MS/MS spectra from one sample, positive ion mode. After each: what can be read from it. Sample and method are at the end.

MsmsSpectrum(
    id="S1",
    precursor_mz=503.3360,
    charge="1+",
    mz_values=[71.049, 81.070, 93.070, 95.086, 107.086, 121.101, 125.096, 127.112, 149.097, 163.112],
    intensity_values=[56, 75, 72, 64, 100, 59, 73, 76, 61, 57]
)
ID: Ion formula probably C30H47O6+. RT 344 s.

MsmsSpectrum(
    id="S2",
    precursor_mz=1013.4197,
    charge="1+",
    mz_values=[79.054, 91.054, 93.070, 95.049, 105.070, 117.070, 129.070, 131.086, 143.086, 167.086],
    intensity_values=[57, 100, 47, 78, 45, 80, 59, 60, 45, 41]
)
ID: By mass alone: 117.070 C9H9+, 95.049 C6H7O+, 91.054 C7H7+. Possible markers: 91.054 (benzyl or tropylium). No formula scored well. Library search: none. RT 344 s.

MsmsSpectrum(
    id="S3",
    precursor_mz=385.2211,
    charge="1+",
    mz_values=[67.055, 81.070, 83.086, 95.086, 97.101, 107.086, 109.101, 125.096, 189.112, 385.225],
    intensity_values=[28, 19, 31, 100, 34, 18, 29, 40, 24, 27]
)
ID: By mass alone: 97.101 C7H13+, 95.086 C7H11+, 83.086 C6H11+. Tentative formulas, best first: C20H33O7+ (100% of fragment height). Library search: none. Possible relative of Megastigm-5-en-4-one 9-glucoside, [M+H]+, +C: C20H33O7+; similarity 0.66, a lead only. RT 344 s.

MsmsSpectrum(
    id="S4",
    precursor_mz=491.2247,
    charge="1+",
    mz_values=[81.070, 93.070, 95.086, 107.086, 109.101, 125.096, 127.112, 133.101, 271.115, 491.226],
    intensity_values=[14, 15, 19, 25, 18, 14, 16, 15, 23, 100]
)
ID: C24H36NaO9+; most likely C24H36O9 as [M+Na]+. No structure assigned. A better scan would help confirm this. RT 345 s.

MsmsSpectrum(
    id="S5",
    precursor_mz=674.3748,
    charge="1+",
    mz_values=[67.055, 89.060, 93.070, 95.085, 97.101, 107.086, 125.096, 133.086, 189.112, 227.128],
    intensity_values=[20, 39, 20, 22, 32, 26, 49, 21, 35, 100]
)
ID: By mass alone: 107.086 C8H11+, 97.101 C7H13+, 89.060 C4H9O2+. Possible markers: 89.060 (polyethylene glycol unit). Tentative formulas, best first: C33H56NO13+ (100% of fragment height). If right, neutral C33H52O13, [M+NH4]+. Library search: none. RT 345 s.

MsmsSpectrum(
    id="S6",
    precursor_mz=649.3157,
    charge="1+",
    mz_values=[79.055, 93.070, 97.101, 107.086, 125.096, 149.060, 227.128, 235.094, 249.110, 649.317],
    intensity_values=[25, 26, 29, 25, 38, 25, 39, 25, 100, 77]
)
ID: By mass alone: 97.101 C7H13+, 93.070 C7H9+, 79.055 C6H7+. No formula scored well. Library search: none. RT 346 s.

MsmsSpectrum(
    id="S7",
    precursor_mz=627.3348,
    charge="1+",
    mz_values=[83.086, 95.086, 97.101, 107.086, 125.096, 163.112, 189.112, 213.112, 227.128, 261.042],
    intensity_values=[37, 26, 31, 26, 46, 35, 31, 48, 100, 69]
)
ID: By mass alone: 163.112 C11H15O+, 97.101 C7H13+, 83.086 C6H11+. No formula scored well. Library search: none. RT 346 s.

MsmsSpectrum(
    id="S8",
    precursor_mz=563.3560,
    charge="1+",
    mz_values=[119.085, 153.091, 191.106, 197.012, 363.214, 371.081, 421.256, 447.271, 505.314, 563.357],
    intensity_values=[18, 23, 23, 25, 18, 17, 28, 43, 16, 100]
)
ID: Ion formula probably C30H52NaO8+. RT 346 s.
Ranked candidates for C30H52O8 [M+Na]+: CC(C)(O)C=CCC(C)(O)C1CCC(C)(C2CCC(C3(C)CCC(C(C)(O)CC=CC(C)(C)OO)O3)O2)O1 (0.11) | none of these (0.89)

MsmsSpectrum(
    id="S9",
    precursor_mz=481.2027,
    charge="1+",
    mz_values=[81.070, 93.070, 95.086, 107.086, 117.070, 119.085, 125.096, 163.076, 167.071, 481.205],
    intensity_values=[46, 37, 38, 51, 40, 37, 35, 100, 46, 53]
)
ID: By mass alone: 167.071 C9H11O3+, 107.086 C8H11+, 81.070 C6H9+. Tentative formulas, best first: C19H33N2O12+ (95% of fragment height). If right, neutral C19H32N2O12, [M+H]+. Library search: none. RT 347 s.

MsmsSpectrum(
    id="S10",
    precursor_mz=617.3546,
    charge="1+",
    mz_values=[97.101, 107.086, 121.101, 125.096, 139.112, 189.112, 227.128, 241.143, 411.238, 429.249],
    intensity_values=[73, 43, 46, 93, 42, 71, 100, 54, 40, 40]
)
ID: Ion formula probably C31H53O12+. RT 347 s.

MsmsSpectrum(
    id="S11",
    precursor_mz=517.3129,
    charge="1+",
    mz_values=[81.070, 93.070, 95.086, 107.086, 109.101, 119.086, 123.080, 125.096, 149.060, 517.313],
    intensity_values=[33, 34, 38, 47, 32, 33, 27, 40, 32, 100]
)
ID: By mass alone: 107.086 C8H11+, 95.086 C7H11+, 93.070 C7H9+. No formula scored well. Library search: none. RT 347 s.

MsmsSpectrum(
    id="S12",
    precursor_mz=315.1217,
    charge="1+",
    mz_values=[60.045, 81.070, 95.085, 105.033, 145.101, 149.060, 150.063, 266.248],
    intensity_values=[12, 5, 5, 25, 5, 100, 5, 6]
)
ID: Tentatively Diethylene glycol dibenzoate, O=C(OCCOCCOC(=O)c1ccccc1)c1ccccc1 (C18H18O5, [M+H]+). RT 347 s.
Ranked candidates for C18H18O5 [M+H]+: Diethylene glycol dibenzoate, O=C(OCCOCCOC(=O)c1ccccc1)c1ccccc1 (0.56) | none of these (0.44)

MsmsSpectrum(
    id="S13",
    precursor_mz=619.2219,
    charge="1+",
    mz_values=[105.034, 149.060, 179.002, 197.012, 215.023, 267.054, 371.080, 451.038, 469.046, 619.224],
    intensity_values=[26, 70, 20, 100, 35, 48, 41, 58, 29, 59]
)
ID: No formula scored well. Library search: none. RT 348 s.

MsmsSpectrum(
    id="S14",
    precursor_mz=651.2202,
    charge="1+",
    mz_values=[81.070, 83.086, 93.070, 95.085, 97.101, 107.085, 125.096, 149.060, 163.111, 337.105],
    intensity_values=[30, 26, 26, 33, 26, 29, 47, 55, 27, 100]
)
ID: By mass alone: 107.085 C8H11+, 95.085 C7H11+, 81.070 C6H9+. Tentative formulas, best first: C31H40O13P+ (100% of fragment height). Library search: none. RT 349 s.

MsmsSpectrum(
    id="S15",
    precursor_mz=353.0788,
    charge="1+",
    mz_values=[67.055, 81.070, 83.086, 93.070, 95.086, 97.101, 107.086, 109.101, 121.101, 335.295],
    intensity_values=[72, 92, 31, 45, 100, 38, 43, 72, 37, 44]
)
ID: C18H18KO5+; most likely C18H18O5 as [M+K]+. No structure assigned. RT 349 s.

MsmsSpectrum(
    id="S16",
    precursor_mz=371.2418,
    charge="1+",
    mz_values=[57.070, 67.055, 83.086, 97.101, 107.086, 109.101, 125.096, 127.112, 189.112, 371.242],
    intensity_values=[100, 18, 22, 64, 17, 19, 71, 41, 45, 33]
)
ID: Ion formula probably C20H35O6+. RT 349 s.

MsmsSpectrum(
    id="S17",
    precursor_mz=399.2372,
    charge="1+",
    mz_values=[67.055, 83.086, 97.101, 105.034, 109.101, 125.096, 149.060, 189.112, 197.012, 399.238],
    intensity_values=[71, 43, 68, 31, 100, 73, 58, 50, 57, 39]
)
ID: Ion formula probably C21H35O7+. A better scan would help confirm this. RT 350 s.

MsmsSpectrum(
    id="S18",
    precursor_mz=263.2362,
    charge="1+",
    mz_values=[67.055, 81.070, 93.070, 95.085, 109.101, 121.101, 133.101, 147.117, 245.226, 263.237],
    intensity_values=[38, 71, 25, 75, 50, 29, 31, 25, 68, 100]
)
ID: Mass differences fit H2O to 245.226. Composition C18H31O+; not identified further. Likely class: Fatty Acyls. RT 350 s.

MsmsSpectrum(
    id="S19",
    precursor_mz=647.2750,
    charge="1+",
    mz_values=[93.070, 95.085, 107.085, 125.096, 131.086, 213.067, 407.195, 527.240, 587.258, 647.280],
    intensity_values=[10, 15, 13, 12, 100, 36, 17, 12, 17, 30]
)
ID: By mass alone: 131.086 C10H11+, 107.085 C8H11+, 95.085 C7H11+. No formula scored well. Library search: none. RT 350 s.

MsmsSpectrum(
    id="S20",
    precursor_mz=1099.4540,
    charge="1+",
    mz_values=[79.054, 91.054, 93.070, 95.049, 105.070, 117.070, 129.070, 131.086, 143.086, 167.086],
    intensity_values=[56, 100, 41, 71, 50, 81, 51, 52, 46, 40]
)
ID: By mass alone: 117.070 C9H9+, 95.049 C6H7O+, 91.054 C7H7+. Possible markers: 91.054 (benzyl or tropylium). No formula scored well. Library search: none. RT 351 s.

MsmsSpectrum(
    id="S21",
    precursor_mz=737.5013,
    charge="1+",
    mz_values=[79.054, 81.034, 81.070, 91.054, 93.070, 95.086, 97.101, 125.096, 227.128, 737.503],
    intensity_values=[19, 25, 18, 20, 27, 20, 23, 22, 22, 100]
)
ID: Likely PPG (12), CC(O)COC(C)COC(C)COC(C)COC(C)COC(C)COC(C)COC(C)COC(C)COC(C)COC(C)COC(C)CO (C36H74O13, [M+Na]+). Likely class: Organooxygen compounds. Another ion of the same compound would help confirm this. RT 351 s.

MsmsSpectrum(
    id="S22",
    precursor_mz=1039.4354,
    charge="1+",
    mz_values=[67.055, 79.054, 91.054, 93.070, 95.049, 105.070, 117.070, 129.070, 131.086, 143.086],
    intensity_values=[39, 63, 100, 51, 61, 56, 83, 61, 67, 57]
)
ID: By mass alone: 131.086 C10H11+, 117.070 C9H9+, 91.054 C7H7+. Possible markers: 91.054 (benzyl or tropylium). No formula scored well. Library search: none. RT 352 s.

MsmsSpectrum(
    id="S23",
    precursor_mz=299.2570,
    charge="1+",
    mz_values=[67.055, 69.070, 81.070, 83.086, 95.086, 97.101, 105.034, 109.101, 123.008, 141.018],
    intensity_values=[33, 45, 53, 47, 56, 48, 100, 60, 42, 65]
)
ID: Ion formula probably C18H35O3+. RT 352 s.

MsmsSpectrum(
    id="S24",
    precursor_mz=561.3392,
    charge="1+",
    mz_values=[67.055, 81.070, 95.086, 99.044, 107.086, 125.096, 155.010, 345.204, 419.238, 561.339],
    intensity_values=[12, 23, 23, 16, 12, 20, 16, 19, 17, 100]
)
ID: Ion formula probably C30H50NaO8+. This spectrum alone may not be enough to confirm it. RT 352 s.

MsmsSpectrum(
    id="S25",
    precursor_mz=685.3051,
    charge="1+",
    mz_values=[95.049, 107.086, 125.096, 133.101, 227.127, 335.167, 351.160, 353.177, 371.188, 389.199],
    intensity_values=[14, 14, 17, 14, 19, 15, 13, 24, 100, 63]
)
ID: By mass alone: 107.086 C8H11+, 95.049 C6H7O+. No formula scored well. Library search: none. RT 352 s.

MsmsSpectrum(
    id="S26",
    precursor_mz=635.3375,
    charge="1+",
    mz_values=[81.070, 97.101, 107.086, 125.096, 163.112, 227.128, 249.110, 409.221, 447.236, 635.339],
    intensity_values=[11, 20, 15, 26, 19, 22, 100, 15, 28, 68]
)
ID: C32H52NaO11+; most likely C32H52O11 as [M+Na]+. No structure assigned. Another ion of the same compound would help confirm this. RT 353 s.

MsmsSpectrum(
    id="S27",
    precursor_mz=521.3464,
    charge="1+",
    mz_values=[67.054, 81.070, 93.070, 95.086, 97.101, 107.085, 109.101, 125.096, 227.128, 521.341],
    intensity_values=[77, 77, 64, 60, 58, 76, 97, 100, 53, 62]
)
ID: By mass alone: 109.101 C8H13+, 81.070 C6H9+, 67.054 C5H7+. Tentative formulas, best first: C30H49O7+ (100% of fragment height). If right, neutral C30H48O7, [M+H]+. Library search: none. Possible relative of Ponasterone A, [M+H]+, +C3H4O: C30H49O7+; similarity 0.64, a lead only. RT 353 s.

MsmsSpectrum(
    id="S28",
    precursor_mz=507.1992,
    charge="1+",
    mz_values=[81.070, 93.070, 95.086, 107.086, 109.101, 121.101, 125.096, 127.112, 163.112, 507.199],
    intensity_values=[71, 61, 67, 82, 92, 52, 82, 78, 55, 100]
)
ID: Ion formula probably C27H32NaO8+. Another ion of the same compound would help confirm this. RT 354 s.

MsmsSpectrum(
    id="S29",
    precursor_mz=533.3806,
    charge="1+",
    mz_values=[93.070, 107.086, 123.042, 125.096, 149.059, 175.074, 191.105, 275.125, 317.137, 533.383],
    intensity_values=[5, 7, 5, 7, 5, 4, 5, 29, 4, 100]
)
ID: By mass alone: 107.086 C8H11+, 93.070 C7H9+. No formula scored well. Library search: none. RT 354 s.

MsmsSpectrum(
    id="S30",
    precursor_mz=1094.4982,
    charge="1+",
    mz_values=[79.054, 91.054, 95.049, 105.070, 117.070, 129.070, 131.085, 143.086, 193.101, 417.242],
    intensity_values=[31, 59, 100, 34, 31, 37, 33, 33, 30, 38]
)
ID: By mass alone: 129.070 C10H9+, 95.049 C6H7O+, 91.054 C7H7+. Possible markers: 91.054 (benzyl or tropylium). No formula scored well. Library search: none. RT 355 s.

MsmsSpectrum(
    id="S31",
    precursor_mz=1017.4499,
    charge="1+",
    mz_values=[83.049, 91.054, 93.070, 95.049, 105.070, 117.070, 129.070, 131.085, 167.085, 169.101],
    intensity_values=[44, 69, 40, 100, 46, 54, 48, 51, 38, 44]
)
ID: By mass alone: 117.070 C9H9+, 95.049 C6H7O+, 91.054 C7H7+. Possible markers: 91.054 (benzyl or tropylium). No formula scored well. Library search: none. RT 355 s.

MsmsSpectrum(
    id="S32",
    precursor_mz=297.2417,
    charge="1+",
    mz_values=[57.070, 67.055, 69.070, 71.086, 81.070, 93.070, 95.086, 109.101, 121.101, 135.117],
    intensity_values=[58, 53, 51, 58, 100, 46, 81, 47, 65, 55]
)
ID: A weak lead: FA 18:1;O2, C18H34O4, [M+H-H2O]+. RT 356 s.

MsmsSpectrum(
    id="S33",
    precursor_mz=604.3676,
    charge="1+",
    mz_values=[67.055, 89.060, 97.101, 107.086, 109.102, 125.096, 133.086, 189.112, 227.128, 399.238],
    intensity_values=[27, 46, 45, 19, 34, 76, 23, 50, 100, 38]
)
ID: Ion formula probably C30H54NO11+. RT 356 s.

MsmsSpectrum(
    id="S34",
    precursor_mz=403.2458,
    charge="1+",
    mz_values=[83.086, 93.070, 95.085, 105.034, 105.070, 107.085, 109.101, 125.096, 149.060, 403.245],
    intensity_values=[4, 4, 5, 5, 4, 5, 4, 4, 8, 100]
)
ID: Tentatively CC(=O)OC1C(O)C(C)=C(CCC(C)CC(=O)O)C2(C)CCCC(C)(C)C12 or a related isomer (C22H36O5, [M+Na]+). Likely class: Prenol lipids. RT 357 s.
Ranked candidates for C22H36O5 [M+Na]+: CC(=O)OC1C(O)C(C)=C(CCC(C)CC(=O)O)C2(C)CCCC(C)(C)C12 (0.43) | none of these (0.57)

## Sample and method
MS platform: Q Exactive
Method: C18 RP-UHPLC Q Exactive positive
Run type: blank
Project: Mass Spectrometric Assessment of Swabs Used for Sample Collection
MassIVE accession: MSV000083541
